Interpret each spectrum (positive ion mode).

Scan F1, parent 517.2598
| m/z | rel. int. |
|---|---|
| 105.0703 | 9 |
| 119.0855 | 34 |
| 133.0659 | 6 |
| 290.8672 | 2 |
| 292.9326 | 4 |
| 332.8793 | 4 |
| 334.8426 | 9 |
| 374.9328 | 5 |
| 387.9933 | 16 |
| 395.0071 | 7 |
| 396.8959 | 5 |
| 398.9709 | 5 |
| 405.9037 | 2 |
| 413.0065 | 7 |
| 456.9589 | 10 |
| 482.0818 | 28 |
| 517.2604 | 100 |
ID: Low-mass fragments fit 119.0855 C9H11+, 105.0703 C8H9+. tR 1.9 min.

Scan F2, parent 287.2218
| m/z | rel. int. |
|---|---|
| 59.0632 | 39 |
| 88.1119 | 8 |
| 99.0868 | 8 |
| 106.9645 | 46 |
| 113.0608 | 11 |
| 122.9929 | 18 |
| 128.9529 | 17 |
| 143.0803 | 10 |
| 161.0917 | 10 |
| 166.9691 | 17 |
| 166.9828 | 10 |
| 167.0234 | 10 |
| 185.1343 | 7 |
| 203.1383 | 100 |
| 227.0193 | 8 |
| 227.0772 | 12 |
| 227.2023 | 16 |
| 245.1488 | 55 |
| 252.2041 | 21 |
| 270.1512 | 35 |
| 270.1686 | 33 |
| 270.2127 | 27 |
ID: Mass differences fit C2H4O2 to 227.2023. Low-mass fragments fit 113.0608 C6H9O2+, 88.1119 C5H14N+. tR 1.6 min.

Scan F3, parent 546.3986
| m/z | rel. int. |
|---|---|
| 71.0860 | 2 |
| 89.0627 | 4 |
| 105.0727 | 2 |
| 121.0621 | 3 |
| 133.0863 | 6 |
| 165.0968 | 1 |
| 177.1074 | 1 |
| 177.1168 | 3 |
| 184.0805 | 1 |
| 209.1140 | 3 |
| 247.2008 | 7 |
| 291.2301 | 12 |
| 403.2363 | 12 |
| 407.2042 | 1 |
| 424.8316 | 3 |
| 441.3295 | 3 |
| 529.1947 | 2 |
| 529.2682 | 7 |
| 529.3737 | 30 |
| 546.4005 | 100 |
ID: Ion formula probably C29H56NO8+. This spectrum alone may not be enough to confirm it. tR 1.4 min.
Possible structures for C29H52O8 [M+NH4]+ (probability): CCCCCCCCCc1ccc(OCCOCCOCCOCCOCCOCCOCCO)cc1 0.19; CCCCCCC(C)(C)c1ccc(OCCOCCOCCOCCOCCOCCOCCO)cc1 0.14; none of these 0.67
Peak assignments: 546.4005 = precursor; 529.3737 = C29H53O8+; 291.2301 = C19H31O2+; 184.0805 = C5H14NO6+; 71.0860 = C5H11+

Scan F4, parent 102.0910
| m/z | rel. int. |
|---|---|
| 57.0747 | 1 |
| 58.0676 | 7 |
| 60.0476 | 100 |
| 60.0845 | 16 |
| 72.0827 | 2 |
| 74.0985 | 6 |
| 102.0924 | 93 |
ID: Ion formula probably C5H12NO+. tR 2.3 min.

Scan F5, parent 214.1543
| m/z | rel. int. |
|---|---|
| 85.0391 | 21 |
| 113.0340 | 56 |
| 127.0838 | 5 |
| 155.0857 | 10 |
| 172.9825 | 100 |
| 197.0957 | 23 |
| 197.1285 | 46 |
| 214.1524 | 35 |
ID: Ion formula probably C10H20N3O2+. tR 1.5 min.

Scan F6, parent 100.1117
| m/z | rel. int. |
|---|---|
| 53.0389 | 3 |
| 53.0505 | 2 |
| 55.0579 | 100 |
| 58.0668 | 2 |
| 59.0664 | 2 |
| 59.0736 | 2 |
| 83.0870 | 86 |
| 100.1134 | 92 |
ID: Ion formula C6H14N+; adduct and structure open. A better scan would help confirm this. tR 2.4 min.

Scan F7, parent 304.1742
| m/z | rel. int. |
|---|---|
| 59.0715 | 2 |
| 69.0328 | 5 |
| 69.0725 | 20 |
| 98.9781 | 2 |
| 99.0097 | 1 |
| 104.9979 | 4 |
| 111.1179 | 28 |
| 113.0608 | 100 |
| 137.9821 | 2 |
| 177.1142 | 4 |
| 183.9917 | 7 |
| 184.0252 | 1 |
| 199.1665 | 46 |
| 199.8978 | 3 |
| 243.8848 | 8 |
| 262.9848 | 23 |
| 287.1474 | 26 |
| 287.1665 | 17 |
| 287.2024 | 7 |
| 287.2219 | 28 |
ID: [M+NH4]+ of C14H22O6; best candidate, uncertain: C=C(C)C(=O)OCCOCCOCCOC(=O)C(=C)C. tR 1.5 min.
Possible structures for C14H22O6 [M+NH4]+ (probability): C=C(C)C(=O)OCCOCCOCCOC(=O)C(=C)C 0.62; none of these 0.38
Peak assignments: 287.1474 = C14H23O6+; 113.0608 = C6H9O2+; 111.1179 = C8H15+; 69.0328 = C4H5O+

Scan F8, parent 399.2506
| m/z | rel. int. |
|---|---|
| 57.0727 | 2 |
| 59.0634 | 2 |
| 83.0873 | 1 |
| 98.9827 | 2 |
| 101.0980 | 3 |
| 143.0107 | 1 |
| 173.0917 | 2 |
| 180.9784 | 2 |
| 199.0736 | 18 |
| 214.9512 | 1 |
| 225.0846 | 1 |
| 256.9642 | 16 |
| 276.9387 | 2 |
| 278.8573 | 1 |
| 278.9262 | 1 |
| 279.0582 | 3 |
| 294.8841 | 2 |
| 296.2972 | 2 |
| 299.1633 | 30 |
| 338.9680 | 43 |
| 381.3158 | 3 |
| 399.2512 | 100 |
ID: Ion formula probably C18H40O7P+. tR 1.7 min.

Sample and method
Study design: Mice fed a 5% ethanol diet for 10 days were injected with adenovirus expressing shRNA against Bmal1 or a control shRNA (Lacz) to test how Bmal1 knockdown affects liver metabolism. Liver tissue from each group was pooled. Pooled plasma, lipid standards and pooled experiment samples served as QC and standards.
Run type: standard
Material: lipid standards
Method: positive mode
Title: Metabolomics Workbench ST000674 - GNPS - Bmal1-ethanol based diet and liver injury
MassIVE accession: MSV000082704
